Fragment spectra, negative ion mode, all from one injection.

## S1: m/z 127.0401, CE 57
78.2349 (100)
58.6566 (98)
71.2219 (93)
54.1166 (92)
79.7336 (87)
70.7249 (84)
Ion formula C6H7O3-; adduct and structure open. A better scan would help confirm this. Much of the strong signal is not assigned to this ion. Retention 1.5 min.

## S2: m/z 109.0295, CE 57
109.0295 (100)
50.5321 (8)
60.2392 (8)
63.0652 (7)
Ion formula C6H5O2-; adduct and structure open. A better scan would help confirm this. Retention 1.5 min.

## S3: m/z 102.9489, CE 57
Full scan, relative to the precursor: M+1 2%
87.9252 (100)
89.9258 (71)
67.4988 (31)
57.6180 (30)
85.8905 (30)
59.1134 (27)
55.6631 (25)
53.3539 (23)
Reads as inorganic or metal-containing ion. A better scan would help confirm this. Retention 1.5 min.

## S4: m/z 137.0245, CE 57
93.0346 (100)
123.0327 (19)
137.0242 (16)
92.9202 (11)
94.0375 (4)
Ion formula C7H5O3-; adduct and structure open. A better scan would help confirm this. The spectrum may be mixed. Retention 1.5 min.
Fragment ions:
137.0242 = C7H5O3- (precursor)
93.0346 = C6H5O- (loss of CO2)

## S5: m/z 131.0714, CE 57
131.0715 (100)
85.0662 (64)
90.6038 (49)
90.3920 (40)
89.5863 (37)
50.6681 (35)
Ion formula C6H11O3-; adduct and structure open. A better scan would help confirm this. Retention 1.5 min.

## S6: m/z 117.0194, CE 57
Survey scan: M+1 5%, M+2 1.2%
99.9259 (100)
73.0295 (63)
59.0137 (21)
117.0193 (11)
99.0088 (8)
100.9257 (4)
Likely Succinic acid, O=C(O)CCC(=O)O (C4H6O4, [M-H]-). Retention 1.5 min.

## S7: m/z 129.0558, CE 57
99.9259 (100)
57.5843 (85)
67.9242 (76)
Ion formula C6H9O3-; adduct and structure open. A better scan would help confirm this. Much of the strong signal is not assigned to this ion. The spectrum may be mixed. Retention 1.5 min.

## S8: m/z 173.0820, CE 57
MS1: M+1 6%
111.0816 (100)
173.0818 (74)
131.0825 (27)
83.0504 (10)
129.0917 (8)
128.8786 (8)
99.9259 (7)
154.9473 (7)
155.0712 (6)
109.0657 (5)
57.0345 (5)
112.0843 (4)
C8H13O4-; most likely C8H14O4 as [M-H]-. No structure assigned. Class: Fatty Acyls. A better scan would help confirm this. Retention 1.6 min.
Fragment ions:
173.0818 = C8H13O4- (precursor)
155.0712 = C8H11O3- (loss of H2O)
129.0917 = C7H13O2- (loss of CO2)
111.0816 = C7H11O- (loss of CH2O3)
109.0657 = C7H9O- (loss of CH2O2 + H2O)
83.0504 = C5H7O- (loss of C3H6O3)
57.0345 = C3H5O-
Possible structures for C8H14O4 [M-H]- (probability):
Suberic acid, O=C(O)CCCCCCC(=O)O: 0.35
2-Propylglutaric acid, CCCC(CCC(=O)O)C(=O)O: 0.05
2-Ethyladipic acid, CCC(CCCC(=O)O)C(=O)O: 0.03
none of these: 0.57

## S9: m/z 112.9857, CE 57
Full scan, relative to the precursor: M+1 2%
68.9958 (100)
Likely Trifluoroacetic acid, O=C(O)C(F)(F)F (C2HF3O2, [M-H]-). Class: Carboxylic acids and derivatives. A better scan would help confirm this. Retention 1.6 min.
Fragment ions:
68.9958 = CF3- (loss of CO2)
Possible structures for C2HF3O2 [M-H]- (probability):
Trifluoroacetic acid, O=C(O)C(F)(F)F: 0.72
none of these: 0.28

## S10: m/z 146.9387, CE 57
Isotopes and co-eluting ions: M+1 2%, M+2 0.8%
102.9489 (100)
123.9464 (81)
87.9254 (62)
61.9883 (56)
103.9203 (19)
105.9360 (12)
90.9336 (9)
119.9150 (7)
Reads as inorganic or metal-containing ion. Retention 1.6 min.

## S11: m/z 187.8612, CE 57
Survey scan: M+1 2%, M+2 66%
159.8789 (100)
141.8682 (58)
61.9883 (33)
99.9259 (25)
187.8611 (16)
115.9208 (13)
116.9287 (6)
Reads as inorganic or metal-containing ion. Retention 1.6 min.

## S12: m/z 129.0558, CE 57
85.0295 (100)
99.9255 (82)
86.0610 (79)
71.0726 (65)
C6H9O3-; most likely C6H10O3 as [M-H]-. No structure assigned. Much of the strong signal is not assigned to this ion. The spectrum may be mixed. Retention 1.6 min.

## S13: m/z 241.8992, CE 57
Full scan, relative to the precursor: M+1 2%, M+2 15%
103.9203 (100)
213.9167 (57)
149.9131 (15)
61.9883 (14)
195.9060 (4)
Reads as inorganic or metal-containing ion. Retention 1.6 min.

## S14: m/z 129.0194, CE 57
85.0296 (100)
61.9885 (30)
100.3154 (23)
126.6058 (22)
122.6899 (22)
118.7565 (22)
Ion formula C5H5O4-; adduct and structure open. The spectrum may be mixed. Retention 1.6 min.

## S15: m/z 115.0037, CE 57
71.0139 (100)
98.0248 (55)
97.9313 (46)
Ion formula C4H3O4-; adduct and structure open. The spectrum may be mixed. Retention 1.7 min.

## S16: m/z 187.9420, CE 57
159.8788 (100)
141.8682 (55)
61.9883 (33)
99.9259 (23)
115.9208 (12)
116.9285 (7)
Reads as inorganic or metal-containing ion. The spectrum may be mixed. Retention 1.7 min.

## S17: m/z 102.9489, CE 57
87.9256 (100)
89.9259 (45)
Reads as inorganic or metal-containing ion. A better scan would help confirm this. Retention 1.7 min.

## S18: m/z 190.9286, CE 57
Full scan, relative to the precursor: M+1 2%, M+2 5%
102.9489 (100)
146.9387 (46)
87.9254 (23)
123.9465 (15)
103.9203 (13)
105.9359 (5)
Reads as inorganic or metal-containing ion. Retention 1.7 min.

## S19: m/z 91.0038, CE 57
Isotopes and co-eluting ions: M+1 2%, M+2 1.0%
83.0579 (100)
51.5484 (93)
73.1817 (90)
Best ion formula, uncertain: C2H3O4-. A better scan would help confirm this. Much of the strong signal is not assigned to this ion. Retention 1.7 min.

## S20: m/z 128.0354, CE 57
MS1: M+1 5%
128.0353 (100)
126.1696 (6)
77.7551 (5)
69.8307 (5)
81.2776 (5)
Ion formula C5H6NO3-; adduct and structure open. A better scan would help confirm this. Retention 1.7 min.

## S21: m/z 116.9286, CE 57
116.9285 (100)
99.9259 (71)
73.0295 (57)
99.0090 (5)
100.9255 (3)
No confident formula. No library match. The spectrum may be mixed. Retention 1.7 min.

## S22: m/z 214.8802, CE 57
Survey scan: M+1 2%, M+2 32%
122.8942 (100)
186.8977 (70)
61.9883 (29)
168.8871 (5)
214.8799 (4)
Reads as inorganic or metal-containing ion. Retention 1.7 min.

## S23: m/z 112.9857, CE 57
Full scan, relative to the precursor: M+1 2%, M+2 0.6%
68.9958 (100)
Likely Trifluoroacetic acid, O=C(O)C(F)(F)F (C2HF3O2, [M-H]-). Class: Carboxylic acids and derivatives. A better scan would help confirm this. Retention 1.7 min.
Fragment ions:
68.9958 = CF3- (loss of CO2)
Possible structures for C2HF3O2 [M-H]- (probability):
Trifluoroacetic acid, O=C(O)C(F)(F)F: 0.72
none of these: 0.28

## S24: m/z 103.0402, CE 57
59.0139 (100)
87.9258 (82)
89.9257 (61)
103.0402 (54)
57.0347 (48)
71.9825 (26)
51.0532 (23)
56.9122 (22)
Ion formula C4H7O3-; adduct and structure open. Much of the strong signal is not assigned to this ion. The spectrum may be mixed. Retention 1.8 min.

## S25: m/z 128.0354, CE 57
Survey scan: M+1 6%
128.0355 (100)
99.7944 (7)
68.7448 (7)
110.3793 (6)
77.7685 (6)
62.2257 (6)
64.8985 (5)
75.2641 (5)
Best ion formula, uncertain: C5H6NO3-. A better scan would help confirm this. Retention 1.8 min.

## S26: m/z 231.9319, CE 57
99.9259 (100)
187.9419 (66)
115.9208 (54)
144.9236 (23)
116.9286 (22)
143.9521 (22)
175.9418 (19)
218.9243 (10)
Reads as inorganic or metal-containing ion. Retention 1.8 min.

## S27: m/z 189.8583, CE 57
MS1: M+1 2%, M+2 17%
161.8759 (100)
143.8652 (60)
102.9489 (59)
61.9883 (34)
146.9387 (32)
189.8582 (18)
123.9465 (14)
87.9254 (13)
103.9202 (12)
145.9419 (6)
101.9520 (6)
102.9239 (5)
Reads as inorganic or metal-containing ion. Retention 1.8 min.

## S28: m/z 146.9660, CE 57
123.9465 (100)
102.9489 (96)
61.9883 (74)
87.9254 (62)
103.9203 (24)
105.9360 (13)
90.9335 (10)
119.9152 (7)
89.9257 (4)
Reads as inorganic or metal-containing ion. The spectrum may be mixed. Retention 1.9 min.

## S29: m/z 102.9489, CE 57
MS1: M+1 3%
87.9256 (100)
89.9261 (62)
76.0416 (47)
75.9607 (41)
Reads as inorganic or metal-containing ion. Retention 1.9 min.

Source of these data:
Study organism: Eggerthella lenta
MS platform: Thermo Q Exactive HF hybrid Orbitrap
Run details: material: Bacterial culture supernatant; arg group: R; time point: TP3; chromatography: HILIC; ACQUITY UPLC BEH Amide (150 x 2.1mm,1.7um); time: 44
Title: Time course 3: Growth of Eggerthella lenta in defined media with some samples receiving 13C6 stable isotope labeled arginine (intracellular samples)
